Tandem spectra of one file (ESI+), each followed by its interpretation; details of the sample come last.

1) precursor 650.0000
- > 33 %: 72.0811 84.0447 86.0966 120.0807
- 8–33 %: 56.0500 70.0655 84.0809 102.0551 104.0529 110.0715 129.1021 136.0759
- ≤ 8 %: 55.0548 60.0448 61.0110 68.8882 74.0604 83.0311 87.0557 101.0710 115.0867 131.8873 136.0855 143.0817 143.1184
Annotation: Fragments with one fitting formula: 136.0759 C8H10NO+, 120.0807 C8H10N+, 110.0715 C5H8N3+, 102.0551 C4H8NO2+, 101.0710 C4H9N2O+, 86.0966 C5H12N+, 84.0809 C5H10N+, 84.0447 C4H6NO+, 74.0604 C3H8NO+, 72.0811 C4H10N+, 70.0655 C4H8N+, 56.0500 C3H6N+. Commonly read as 136.0759 (tyrosine immonium), 120.0807 (phenylalanine immonium), 110.0715 (histidine immonium), though other structures fit. No formula scored well. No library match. Retention time: 326 s.

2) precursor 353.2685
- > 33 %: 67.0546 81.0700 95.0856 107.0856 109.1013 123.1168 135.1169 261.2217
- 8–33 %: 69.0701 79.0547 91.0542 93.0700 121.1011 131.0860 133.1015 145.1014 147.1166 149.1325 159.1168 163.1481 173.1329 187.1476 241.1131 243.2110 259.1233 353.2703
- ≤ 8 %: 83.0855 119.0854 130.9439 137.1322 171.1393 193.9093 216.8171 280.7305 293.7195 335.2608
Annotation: Tentatively the lipid MG 18:3 (C21H36O4, [M+H]+). Confidence 0.57. Retention time: 329 s.
Peak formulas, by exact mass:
  67.0546 C5H7+
  69.0701 C5H9+
  79.0547 C6H7+
  81.0700 C6H9+
  83.0855 C6H11+
  91.0542 C7H7+
  93.0700 C7H9+
  95.0856 C7H11+
  107.0856 C8H11+
  109.1013 C8H13+
  119.0854 C9H11+
  121.1011 C9H13+
  123.1168 C9H15+
  131.0860 C10H11+
  133.1015 C10H13+
  135.1169 C10H15+
  137.1322 C10H17+
  145.1014 C11H13+
  147.1166 C11H15+
  149.1325 C11H17+
  159.1168 C12H15+
  163.1481 C12H19+
  173.1329 C13H17+
  187.1476 C14H19+
  243.2110 C18H27+
  261.2217 C18H29O+
  353.2703 precursor

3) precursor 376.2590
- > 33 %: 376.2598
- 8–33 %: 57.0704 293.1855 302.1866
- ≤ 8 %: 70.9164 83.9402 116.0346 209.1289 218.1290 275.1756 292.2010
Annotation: Likely CC(C)(C)C(=O)Nc1cc(NC(=O)C(C)(C)C)cc(NC(=O)C(C)(C)C)c1 (C21H33N3O3, [M+H]+). Confidence 0.75. Retention time: 313 s.
Peak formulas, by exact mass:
  57.0704 C4H9+
  116.0346 C4H6NO3+
  209.1289 C11H17N2O2+
  218.1290 C12H16N3O+
  275.1756 C16H23N2O2+
  293.1855 C16H25N2O3+
  302.1866 C17H24N3O2+
  376.2598 precursor
Possible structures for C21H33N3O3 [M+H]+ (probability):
  CC(C)(C)C(=O)Nc1cc(NC(=O)C(C)(C)C)cc(NC(=O)C(C)(C)C)c1 (0.75)
  something else (0.25)

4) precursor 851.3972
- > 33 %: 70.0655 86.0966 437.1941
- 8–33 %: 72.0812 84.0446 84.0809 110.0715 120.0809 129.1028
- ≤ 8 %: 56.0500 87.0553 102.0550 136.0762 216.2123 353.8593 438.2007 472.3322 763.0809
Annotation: Fragments with one fitting formula: 120.0809 C8H10N+, 110.0715 C5H8N3+, 102.0550 C4H8NO2+, 86.0966 C5H12N+, 84.0809 C5H10N+, 84.0446 C4H6NO+, 72.0812 C4H10N+, 70.0655 C4H8N+. Commonly read as 120.0809 (phenylalanine immonium), 86.0966 (leucine or isoleucine immonium), 84.0809 (lysine or pipecolate immonium), though other structures fit. No formula scored well. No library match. Retention time: 328 s.

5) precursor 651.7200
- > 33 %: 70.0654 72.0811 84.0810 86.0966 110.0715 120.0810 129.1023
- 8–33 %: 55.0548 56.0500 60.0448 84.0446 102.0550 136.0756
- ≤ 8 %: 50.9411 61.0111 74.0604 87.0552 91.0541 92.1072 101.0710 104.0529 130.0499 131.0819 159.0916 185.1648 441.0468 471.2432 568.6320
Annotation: Fragments with one fitting formula: 159.0916 C10H11N2+, 136.0756 C8H10NO+, 120.0810 C8H10N+, 110.0715 C5H8N3+, 102.0550 C4H8NO2+, 86.0966 C5H12N+, 84.0810 C5H10N+, 84.0446 C4H6NO+, 74.0604 C3H8NO+, 72.0811 C4H10N+, 70.0654 C4H8N+, 60.0448 C2H6NO+, 56.0500 C3H6N+, 55.0548 C4H7+. Commonly read as 136.0756 (tyrosine immonium), 120.0810 (phenylalanine immonium), 110.0715 (histidine immonium), though other structures fit. No formula scored well. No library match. Retention time: 304 s.

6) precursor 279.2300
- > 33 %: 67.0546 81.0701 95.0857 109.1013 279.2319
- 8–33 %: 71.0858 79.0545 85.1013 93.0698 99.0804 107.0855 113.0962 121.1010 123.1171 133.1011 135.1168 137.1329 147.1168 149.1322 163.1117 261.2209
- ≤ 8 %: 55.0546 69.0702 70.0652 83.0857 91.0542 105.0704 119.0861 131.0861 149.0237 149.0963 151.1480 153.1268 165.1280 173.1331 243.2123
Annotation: Fragments with one fitting formula: 163.1117 C11H15O+, 151.1480 C11H19+, 149.1322 C11H17+, 147.1168 C11H15+, 135.1168 C10H15+, 133.1011 C10H13+, 121.1010 C9H13+, 113.0962 C7H13O+, 107.0855 C8H11+, 99.0804 C6H11O+, 95.0857 C7H11+, 93.0698 C7H9+, 91.0542 C7H7+, 85.1013 C6H13+, 83.0857 C6H11+, 79.0545 C6H7+, 71.0858 C5H11+, 69.0702 C5H9+, 67.0546 C5H7+, 55.0546 C4H7+. Formula candidates: C16H32NaO2+ (94% of fragment height). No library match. Retention time: 327 s.

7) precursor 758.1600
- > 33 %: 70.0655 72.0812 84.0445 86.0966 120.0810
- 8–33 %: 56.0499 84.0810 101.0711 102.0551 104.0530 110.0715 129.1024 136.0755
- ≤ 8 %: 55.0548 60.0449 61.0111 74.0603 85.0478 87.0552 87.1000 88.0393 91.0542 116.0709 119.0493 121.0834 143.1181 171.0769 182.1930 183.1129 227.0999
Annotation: Fragments with one fitting formula: 143.1181 C7H15N2O+, 120.0810 C8H10N+, 110.0715 C5H8N3+, 102.0551 C4H8NO2+, 101.0711 C4H9N2O+, 86.0966 C5H12N+, 84.0810 C5H10N+, 84.0445 C4H6NO+, 74.0603 C3H8NO+, 72.0812 C4H10N+, 70.0655 C4H8N+, 56.0499 C3H6N+. Commonly read as 120.0810 (phenylalanine immonium), 110.0715 (histidine immonium), 86.0966 (leucine or isoleucine immonium), though other structures fit. No formula scored well. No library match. Retention time: 327 s.

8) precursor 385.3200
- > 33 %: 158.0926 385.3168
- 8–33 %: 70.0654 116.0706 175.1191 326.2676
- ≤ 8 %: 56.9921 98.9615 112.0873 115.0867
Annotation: Tentatively C14:0 N-Acyl Arginine, CCCCCCCCCCCCCC(=O)NC(CCCN=C(N)N)C(=O)O or a related isomer (C20H40N4O3, [M+H]+). Confidence 0.57. Retention time: 323 s.
Peak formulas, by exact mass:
  70.0654 C4H8N+
  112.0873 C5H10N3+
  115.0867 C5H11N2O+
  116.0706 C5H10NO2+
  158.0926 C6H12N3O2+
  175.1191 C6H15N4O2+
  385.3168 precursor

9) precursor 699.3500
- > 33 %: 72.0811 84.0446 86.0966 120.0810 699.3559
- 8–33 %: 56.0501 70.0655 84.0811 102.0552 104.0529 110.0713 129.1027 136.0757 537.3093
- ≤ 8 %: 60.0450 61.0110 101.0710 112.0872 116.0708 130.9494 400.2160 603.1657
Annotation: Fragments with one fitting formula: 136.0757 C8H10NO+, 120.0810 C8H10N+, 116.0708 C5H10NO2+, 110.0713 C5H8N3+, 102.0552 C4H8NO2+, 86.0966 C5H12N+, 84.0811 C5H10N+, 84.0446 C4H6NO+, 72.0811 C4H10N+, 70.0655 C4H8N+, 56.0501 C3H6N+. Commonly read as 136.0757 (tyrosine immonium), 120.0810 (phenylalanine immonium), 110.0713 (histidine immonium), though other structures fit. Formula candidates: C39H51N6O2S2+ (97% of fragment height). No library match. Retention time: 331 s.

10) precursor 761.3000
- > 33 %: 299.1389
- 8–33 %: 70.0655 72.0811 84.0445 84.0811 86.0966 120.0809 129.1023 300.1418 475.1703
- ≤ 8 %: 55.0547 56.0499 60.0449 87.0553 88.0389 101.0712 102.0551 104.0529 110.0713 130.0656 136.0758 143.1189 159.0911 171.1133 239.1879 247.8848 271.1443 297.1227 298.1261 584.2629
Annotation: Tentative composition C39H45N4O12+. Confidence 0.62. Retention time: 311 s.
Peak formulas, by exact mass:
  70.0655 C4H8N+
  72.0811 C4H10N+
  84.0445 C4H6NO+
  84.0811 C5H10N+
  86.0966 C5H12N+
  110.0713 C5H8N3+
  120.0809 C8H10N+
  136.0758 C8H10NO+
  299.1389 C17H19N2O3+
  475.1703 C23H27N2O9+
Possible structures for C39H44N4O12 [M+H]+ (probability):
  Bilirubin glucuronide, C=CC1=C(C)C(=Cc2[nH]c(Cc3[nH]c(C=C4NC(=O)C(C)=C4C=C)c(C)c3CCC(=O)O)c(CCC(=O)OC3OC(C(=O)O)C(O)C(O)C3O)c2C)NC1=O (0.30)
  mono(glucosyluronic acid)bilirubin, C=CC1=C(C)C(=Cc2[nH]c(Cc3[nH]c(C=C4NC(=O)C(C)=C4C=C)c(C)c3CCC(=O)OC3OC(C(=O)O)C(O)C(O)C3O)c(CCC(=O)O)c2C)NC1=O (0.15)
  something else (0.55)

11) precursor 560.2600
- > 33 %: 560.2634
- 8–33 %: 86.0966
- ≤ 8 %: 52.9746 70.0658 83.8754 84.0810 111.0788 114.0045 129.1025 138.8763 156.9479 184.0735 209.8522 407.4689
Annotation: Fragments with one fitting formula: 86.0966 C5H12N+, 84.0810 C5H10N+, 70.0658 C4H8N+. Commonly read as 84.0810 (lysine or pipecolate immonium), though other structures fit. No formula scored well. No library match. Retention time: 314 s.

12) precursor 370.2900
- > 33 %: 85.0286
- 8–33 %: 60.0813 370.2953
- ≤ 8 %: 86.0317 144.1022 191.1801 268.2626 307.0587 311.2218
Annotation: Fragments with one fitting formula: 85.0286 C4H5O2+, 60.0813 C3H10N+. Commonly read as 85.0286 (the acylcarnitine marker), though other structures fit. No formula scored well. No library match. Retention time: 330 s.

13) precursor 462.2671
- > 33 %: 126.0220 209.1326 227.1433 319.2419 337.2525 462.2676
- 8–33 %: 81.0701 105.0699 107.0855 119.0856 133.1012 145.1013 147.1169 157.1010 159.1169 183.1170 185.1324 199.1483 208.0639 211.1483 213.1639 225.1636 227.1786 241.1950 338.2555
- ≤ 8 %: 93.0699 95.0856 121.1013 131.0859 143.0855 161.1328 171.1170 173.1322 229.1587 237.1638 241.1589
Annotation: Tentative composition C26H40NO4S+. Confidence 0.64. Retention time: 300 s.
Peak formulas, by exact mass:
  81.0701 C6H9+
  93.0699 C7H9+
  95.0856 C7H11+
  105.0699 C8H9+
  107.0855 C8H11+
  119.0856 C9H11+
  121.1013 C9H13+
  126.0220 C2H8NO3S+
  131.0859 C10H11+
  133.1012 C10H13+
  143.0855 C11H11+
  145.1013 C11H13+
  147.1169 C11H15+
  157.1010 C12H13+
  159.1169 C12H15+
  161.1328 C12H17+
  171.1170 C13H15+
  173.1322 C13H17+
  183.1170 C14H15+
  185.1324 C14H17+
  199.1483 C15H19+
  208.0639 C7H14NO4S+
  209.1326 C16H17+
  211.1483 C16H19+
  213.1639 C16H21+
  225.1636 C17H21+
  227.1433 C16H19O+
  229.1587 C16H21O+
  237.1638 C18H21+
  241.1589 C17H21O+
  241.1950 C18H25+
  319.2419 C24H31+
  337.2525 C24H33O+
  462.2676 precursor

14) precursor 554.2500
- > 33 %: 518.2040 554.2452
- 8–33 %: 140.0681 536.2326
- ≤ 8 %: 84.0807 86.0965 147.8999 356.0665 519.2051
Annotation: Fragments with one fitting formula: 86.0965 C5H12N+, 84.0807 C5H10N+. No formula scored well. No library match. Retention time: 323 s.

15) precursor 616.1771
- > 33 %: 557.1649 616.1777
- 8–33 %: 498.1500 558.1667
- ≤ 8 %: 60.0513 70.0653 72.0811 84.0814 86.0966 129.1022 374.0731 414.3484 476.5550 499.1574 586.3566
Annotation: Fragments with one fitting formula: 86.0966 C5H12N+. Formula candidates: C28H30N3O13+ (76% of fragment height). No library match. Retention time: 318 s.

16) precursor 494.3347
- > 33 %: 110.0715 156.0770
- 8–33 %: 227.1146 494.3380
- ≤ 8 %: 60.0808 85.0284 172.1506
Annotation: Tentatively CCCCCCCCCCCCCC(=O)NCC(=O)NC(C)C(=O)NC(Cc1cnc[nH]1)C(=O)O or a related isomer (C25H43N5O5, [M+H]+). Confidence 0.66. Retention time: 314 s.
Peak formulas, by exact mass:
  85.0284 C4H5O2+
  110.0715 C5H8N3+
  156.0770 C6H10N3O2+
  227.1146 C9H15N4O3+
  494.3380 precursor
Possible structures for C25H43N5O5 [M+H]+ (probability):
  CCCCCCCCCCCCCC(=O)NCC(=O)NC(C)C(=O)NC(Cc1cnc[nH]1)C(=O)O (0.66)
  something else (0.34)

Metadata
Sample origin: Mus musculus
Instrument: Q Exactive
This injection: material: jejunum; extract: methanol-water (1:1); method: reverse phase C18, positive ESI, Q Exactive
Study: ABX 3D Mouse Plates 1-16
Repository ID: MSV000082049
